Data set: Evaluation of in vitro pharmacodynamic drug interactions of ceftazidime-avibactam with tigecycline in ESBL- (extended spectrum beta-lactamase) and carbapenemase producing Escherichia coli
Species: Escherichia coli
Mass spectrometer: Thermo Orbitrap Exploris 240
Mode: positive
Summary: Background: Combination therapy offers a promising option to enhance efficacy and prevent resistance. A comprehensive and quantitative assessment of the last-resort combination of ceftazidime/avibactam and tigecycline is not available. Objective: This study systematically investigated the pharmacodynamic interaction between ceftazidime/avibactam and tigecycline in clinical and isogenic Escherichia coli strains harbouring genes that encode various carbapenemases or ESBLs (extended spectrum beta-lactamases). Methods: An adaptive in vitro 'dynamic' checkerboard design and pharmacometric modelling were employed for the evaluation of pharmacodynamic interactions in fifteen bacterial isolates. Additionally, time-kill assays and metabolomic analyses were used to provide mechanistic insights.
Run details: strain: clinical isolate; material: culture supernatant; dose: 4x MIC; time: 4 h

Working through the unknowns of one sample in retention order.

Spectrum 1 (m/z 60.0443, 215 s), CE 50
mass=60.0443, height=100, ann=C2H6NO+ precursor / mass=43.0178, height=48, ann=C2H3O+ (loss of NH3) / mass=44.0494, height=4 / mass=42.0337, height=4, ann=C2H4N+ (loss of H2O) / mass=45.0572, height=3
-> Composition C2H6NO+; not identified further. Estimated probability 1.00.

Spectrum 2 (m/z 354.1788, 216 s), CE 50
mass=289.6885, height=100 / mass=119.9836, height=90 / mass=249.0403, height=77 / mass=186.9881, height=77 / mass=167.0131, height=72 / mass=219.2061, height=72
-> Composition C15H29KN3O4+; not identified further. Another ion of the same compound would help confirm this. Much of the strong signal is not assigned to this ion.

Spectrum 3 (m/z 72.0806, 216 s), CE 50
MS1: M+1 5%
mass=55.0542, height=100, ann=C4H7+ (loss of NH3) / mass=72.0807, height=87, ann=C4H10N+ precursor / mass=57.0572, height=15
-> Composition C4H10N+; not identified further. Estimated probability 1.00.

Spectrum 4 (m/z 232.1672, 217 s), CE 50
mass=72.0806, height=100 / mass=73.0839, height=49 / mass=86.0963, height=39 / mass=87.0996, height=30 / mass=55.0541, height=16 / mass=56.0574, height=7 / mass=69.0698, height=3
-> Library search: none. No formula scored well. Small ions: 86.0963 C5H12N+, 72.0806 C4H10N+, 55.0541 C4H7+. Commonly read as 86.0963 (leucine or isoleucine immonium), though other structures fit. The spectrum may be mixed.

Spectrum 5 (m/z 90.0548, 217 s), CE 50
mass=44.0494, height=100, ann=C2H6N+ (loss of CH2O2) / mass=90.0548, height=3, ann=C3H8NO2+ precursor
-> Ion C3H8NO2+, likely [M+H]+ of C3H7NO2; structure open. A better scan would help confirm this. Estimated probability 0.78.
Structure candidates for C3H7NO2 [M+H]+, most likely first: Alanine, CC(N)C(=O)O (0.31) | Sarcosine, CNCC(=O)O (0.03) | none of these (0.66)

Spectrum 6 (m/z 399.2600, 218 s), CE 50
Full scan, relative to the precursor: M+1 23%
mass=70.0650, height=100, ann=C4H8N+ / mass=229.1547, height=23, ann=C11H21N2O3+ / mass=72.0807, height=15, ann=C4H10N+ / mass=143.1181, height=4, ann=C7H15N2O+
-> [M+H]+ of C19H34N4O5; a weak lead is CCC(C)C(NC(=O)C1CCCN1C(=O)C(NC(=O)C(C)N)C(C)C)C(=O)O or something close to it. Estimated probability 0.52.
Structure candidates for C19H34N4O5 [M+H]+, most likely first: CCC(C)C(NC(=O)C1CCCN1C(=O)C(NC(=O)C(C)N)C(C)C)C(=O)O (0.30) | CC(C)CC(NC(=O)C1CCCN1C(=O)C(NC(=O)C(C)N)C(C)C)C(=O)O (in silico) (0.03) | none of these (0.67)

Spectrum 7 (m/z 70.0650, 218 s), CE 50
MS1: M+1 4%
mass=70.0650, height=100, ann=C4H8N+ precursor / mass=43.0542, height=1, ann=C3H7+ (loss of HCN) / mass=68.0492, height=1 / mass=41.0385, height=1, ann=C3H5+ (loss of CH3N)
-> Composition C4H8N+; not identified further. Estimated probability 0.99.

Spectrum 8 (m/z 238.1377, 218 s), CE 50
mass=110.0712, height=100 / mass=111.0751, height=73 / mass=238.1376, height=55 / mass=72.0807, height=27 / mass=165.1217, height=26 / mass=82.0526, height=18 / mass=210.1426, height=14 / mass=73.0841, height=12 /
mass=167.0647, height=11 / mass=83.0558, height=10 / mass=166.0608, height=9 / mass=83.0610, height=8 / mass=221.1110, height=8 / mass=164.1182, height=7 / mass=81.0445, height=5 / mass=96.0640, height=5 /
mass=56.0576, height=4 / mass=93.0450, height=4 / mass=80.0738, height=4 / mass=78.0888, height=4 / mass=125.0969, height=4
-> Composition C11H17N4O2+; not identified further. The selected precursor is its M+1 isotope peak.

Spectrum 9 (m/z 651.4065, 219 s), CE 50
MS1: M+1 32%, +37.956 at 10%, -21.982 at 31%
mass=72.0807, height=100, ann=C4H10N+ / mass=120.0806, height=70, ann=C8H10N+ / mass=171.1489, height=21, ann=C9H19N2O+ / mass=219.1494, height=21, ann=C13H19N2O+ / mass=270.1918, height=9, ann=C12H24N5O2+ / mass=247.1437, height=8, ann=C14H19N2O2+ / mass=199.1449, height=8, ann=C10H19N2O2+ / mass=196.7861, height=6 /
mass=190.1143, height=6 / mass=75.0838, height=6
-> Ion C32H55N6O8+, likely [2M+H]+ of C16H27N3O4; structure open. Another ion of the same compound would help confirm this. Estimated probability 0.74.

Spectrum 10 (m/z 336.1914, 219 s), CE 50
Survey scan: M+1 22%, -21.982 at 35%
mass=120.0807, height=100, ann=C8H10N+ / mass=72.0807, height=41, ann=C4H10N+ / mass=219.1491, height=11, ann=C13H19N2O+ / mass=103.0545, height=3
-> Ion C17H26N3O4+, likely [M+H]+ of C17H25N3O4; structure open. Estimated probability 1.00.
Structure candidates for C17H25N3O4 [M+H]+, most likely first: Phe-Val-Ala, CC(NC(=O)C(NC(=O)C(N)Cc1ccccc1)C(C)C)C(=O)O (0.30) | Val-Phe-Ala, CC(NC(=O)C(Cc1ccccc1)NC(=O)C(N)C(C)C)C(=O)O (0.09) | Val-Ala-Phe, CC(NC(=O)C(N)C(C)C)C(=O)NC(Cc1ccccc1)C(=O)O (0.04) | none of these (0.57)

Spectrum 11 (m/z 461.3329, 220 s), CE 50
mass=70.0651, height=100, ann=C4H8N+ / mass=229.1551, height=27, ann=C11H21N2O3+ / mass=157.0972, height=13, ann=C7H13N2O2+ / mass=56.0496, height=6, ann=C3H6N+ / mass=74.0601, height=4, ann=C3H8NO+ / mass=101.0712, height=4, ann=C4H9N2O+ / mass=61.0107, height=4 / mass=71.0684, height=4
-> Ion C22H45N4O6+, likely [2M+H]+ of C11H22N2O3; structure open. Likely class: Carboxylic acids and derivatives. Another ion of the same compound would help confirm this. Estimated probability 0.85. The spectrum may be mixed.

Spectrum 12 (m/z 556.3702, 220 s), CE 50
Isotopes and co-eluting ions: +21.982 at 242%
mass=86.0964, height=100, ann=C5H12N+ / mass=72.0807, height=53, ann=C4H10N+ / mass=225.1605, height=24, ann=C12H21N2O2+ / mass=70.0650, height=21, ann=C4H8N+
-> Ion formula probably C27H50N5O7+. A better scan would help confirm this. Estimated probability 0.70.

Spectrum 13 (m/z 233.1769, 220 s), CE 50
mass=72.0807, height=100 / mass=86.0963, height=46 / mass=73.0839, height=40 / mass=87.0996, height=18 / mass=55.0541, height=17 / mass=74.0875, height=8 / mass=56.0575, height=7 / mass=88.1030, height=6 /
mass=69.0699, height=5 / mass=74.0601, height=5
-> [M+H]+ of C11H22N2O3; a weak lead is H-Ile-Val-OH, CCC(C)C(N)C(=O)NC(C(=O)O)C(C)C or something close to it. The selected precursor is its M+2 isotope peak. Estimated probability 0.54. The spectrum may be mixed.

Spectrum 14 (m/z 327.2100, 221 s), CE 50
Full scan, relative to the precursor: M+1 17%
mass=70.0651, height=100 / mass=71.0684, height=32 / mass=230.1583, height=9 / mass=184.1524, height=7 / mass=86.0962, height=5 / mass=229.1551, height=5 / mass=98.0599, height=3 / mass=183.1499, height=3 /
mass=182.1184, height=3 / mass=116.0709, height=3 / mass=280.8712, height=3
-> Ion C16H28N3O4+, likely [M+H]+ of C16H27N3O4; structure open. The selected precursor is its M+1 isotope peak. Estimated probability 0.92.

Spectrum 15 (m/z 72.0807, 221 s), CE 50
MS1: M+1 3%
mass=55.0542, height=100, ann=C4H7+ (loss of NH3) / mass=72.0807, height=80, ann=C4H10N+ precursor / mass=57.0572, height=15
-> Composition C4H10N+; not identified further. Possibly formed in the source. Estimated probability 1.00.

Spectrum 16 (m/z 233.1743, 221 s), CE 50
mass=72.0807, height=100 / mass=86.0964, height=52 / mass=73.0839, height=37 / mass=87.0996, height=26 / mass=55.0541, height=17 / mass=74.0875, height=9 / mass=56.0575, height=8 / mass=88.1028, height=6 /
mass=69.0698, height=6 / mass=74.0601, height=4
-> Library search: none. No formula scored well. Small ions: 86.0964 C5H12N+, 72.0807 C4H10N+, 69.0698 C5H9+, 55.0541 C4H7+. Commonly read as 86.0964 (leucine or isoleucine immonium), though other structures fit. The spectrum may be mixed.

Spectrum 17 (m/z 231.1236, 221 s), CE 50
mass=72.0807, height=100, ann=C4H10N+ / mass=86.0963, height=56 / mass=55.0541, height=13, ann=C4H7+ / mass=69.0697, height=7, ann=C5H9+
-> Ion formula probably C12H15N4O+. Possibly formed in the source. Estimated probability 0.86. The spectrum may be mixed.

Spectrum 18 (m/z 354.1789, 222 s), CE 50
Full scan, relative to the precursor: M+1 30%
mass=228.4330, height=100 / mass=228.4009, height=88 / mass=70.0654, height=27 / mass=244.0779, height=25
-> Composition C15H29KN3O4+; not identified further. Another ion of the same compound would help confirm this. Much of the strong signal is not assigned to this ion.

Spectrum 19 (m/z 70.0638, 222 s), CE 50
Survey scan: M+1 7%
mass=70.0650, height=100, ann=C4H8N+ precursor / mass=43.0542, height=1, ann=C3H7+ (loss of HCN) / mass=68.0493, height=1 / mass=41.0384, height=1, ann=C3H5+ (loss of CH3N)
-> Ion formula probably C4H8N+. Estimated probability 0.88.

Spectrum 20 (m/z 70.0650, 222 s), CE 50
mass=70.0651, height=100, ann=C4H8N+ precursor / mass=43.0541, height=1, ann=C3H7+ (loss of HCN) / mass=68.0495, height=1 / mass=41.0385, height=1, ann=C3H5+ (loss of CH3N)
-> Composition C4H8N+; not identified further. Possibly formed in the source. Estimated probability 0.99.

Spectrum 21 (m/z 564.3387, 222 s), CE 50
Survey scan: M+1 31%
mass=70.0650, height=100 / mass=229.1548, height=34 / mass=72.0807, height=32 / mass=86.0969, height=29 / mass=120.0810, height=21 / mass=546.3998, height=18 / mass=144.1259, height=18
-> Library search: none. No formula scored well. Small ions: 120.0810 C8H10N+, 72.0807 C4H10N+, 70.0650 C4H8N+. Commonly read as 120.0810 (phenylalanine immonium), 70.0650 (proline immonium), though other structures fit.

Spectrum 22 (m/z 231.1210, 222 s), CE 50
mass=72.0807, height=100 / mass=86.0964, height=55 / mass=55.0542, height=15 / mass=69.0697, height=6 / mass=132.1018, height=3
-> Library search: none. No formula scored well. Small ions: 86.0964 C5H12N+, 72.0807 C4H10N+, 69.0697 C5H9+, 55.0542 C4H7+. Commonly read as 86.0964 (leucine or isoleucine immonium), though other structures fit. The spectrum may be mixed.
